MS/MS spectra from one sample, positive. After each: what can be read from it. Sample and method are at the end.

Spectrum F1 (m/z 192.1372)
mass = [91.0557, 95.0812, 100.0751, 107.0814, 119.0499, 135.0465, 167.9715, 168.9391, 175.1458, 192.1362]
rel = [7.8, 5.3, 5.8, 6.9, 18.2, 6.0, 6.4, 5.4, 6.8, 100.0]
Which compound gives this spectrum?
Likely formula C12H17NO ([M+H]+, ion C12H18NO+). It comes off at 4.4 min.

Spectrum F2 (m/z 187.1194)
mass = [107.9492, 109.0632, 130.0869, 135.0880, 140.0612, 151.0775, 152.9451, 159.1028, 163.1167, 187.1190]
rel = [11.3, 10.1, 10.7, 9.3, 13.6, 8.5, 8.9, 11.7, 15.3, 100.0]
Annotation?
Ion formula probably C10H16N2Na+. This ion alone may not settle the call. It comes off at 4.4 min.

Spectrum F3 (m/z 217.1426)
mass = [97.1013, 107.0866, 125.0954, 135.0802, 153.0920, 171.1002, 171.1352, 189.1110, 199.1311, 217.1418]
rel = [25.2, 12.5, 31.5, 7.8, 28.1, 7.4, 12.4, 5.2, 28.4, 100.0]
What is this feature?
Tentatively azelaic acid monoethyl ester, CCOC(=O)CCCCCCCC(=O)O (C11H20O4, [M+H]+). This scan alone may not settle the call. Estimated probability 0.65. It comes off at 4.4 min.
Peaks:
  97.1013 = C7H13+
  125.0954 = C8H13O+
  135.0802 = C9H11O+
  171.1002 = C9H15O3+
  189.1110 = C9H17O4+
  199.1311 = C11H19O3+
  217.1418 = C11H21O4+ (precursor)
Structure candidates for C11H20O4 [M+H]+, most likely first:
  0.65 azelaic acid monoethyl ester, CCOC(=O)CCCCCCCC(=O)O
  0.35 something else

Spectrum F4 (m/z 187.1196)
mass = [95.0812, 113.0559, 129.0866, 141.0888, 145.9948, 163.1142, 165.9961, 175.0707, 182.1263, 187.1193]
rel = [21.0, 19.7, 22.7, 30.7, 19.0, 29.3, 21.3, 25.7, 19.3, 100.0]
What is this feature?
Ion formula probably C10H16N2Na+. This ion alone may not settle the call. Much of the strong signal is not assigned to this ion. It comes off at 4.4 min.

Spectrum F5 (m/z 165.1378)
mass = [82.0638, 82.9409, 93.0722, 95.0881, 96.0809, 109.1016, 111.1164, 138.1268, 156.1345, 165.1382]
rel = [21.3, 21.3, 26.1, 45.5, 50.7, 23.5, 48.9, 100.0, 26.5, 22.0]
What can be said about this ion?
Ion formula probably C10H17N2+. It comes off at 4.5 min.

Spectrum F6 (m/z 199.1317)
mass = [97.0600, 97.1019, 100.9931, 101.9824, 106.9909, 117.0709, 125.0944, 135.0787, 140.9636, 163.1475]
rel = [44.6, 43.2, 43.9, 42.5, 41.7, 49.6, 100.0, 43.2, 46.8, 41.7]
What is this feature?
Ion formula probably C11H19O3+. Much of the strong signal is not assigned to this ion. It comes off at 4.5 min.

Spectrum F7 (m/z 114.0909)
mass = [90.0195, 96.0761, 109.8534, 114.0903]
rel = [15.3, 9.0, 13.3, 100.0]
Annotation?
The ion is C6H12NO+. It comes off at 4.5 min.

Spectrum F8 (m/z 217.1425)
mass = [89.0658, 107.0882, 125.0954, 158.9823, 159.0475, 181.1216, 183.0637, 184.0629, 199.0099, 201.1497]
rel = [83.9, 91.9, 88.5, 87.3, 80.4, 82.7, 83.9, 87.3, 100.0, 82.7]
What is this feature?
Ion formula probably C11H21O4+. Much of the strong signal is not assigned to this ion. It comes off at 4.5 min.

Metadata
Organism or sample type: Homo sapiens
MS platform: maXis
Clinical group: healthy
Material: skin swab, ring finger
Method: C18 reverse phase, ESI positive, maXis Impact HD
Extract: ethanol-water (1:1)
Study: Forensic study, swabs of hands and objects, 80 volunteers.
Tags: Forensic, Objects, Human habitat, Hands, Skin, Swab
